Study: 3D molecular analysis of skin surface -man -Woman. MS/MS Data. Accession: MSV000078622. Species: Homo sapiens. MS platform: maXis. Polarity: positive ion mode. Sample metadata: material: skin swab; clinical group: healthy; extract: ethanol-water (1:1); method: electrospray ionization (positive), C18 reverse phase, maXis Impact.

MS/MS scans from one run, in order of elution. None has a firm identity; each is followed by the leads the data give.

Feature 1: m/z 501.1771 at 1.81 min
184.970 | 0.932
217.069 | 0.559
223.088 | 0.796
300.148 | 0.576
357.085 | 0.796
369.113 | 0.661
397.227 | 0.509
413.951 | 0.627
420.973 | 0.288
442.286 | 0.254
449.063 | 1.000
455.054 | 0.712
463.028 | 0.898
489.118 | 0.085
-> Ion formula probably C27H25N4O6+.

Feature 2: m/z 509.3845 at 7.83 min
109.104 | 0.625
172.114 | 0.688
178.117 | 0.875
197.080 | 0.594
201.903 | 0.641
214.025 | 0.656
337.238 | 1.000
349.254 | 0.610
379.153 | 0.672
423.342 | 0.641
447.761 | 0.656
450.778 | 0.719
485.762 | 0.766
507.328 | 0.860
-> Ion formula probably C30H53O6+. Some main peaks are unassigned, so the spectrum may be mixed.

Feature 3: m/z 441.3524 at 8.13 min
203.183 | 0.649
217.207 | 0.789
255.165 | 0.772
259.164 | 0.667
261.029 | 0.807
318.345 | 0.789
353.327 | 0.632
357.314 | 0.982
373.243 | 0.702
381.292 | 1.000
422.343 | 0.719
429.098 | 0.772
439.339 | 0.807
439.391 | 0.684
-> Ion formula probably C24H50NaO5+. Another ion of the same compound would help confirm this.

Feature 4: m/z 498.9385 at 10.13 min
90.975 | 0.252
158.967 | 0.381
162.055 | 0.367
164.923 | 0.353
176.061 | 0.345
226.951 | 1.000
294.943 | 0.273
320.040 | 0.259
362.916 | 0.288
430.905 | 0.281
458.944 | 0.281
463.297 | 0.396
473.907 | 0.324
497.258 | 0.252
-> Likely inorganic or metal-containing ion.

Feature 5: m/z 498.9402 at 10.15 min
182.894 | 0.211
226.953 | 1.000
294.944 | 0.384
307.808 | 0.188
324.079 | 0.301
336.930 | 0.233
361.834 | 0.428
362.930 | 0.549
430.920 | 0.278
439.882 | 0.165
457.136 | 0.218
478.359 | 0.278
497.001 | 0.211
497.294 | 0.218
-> Likely inorganic or metal-containing ion.
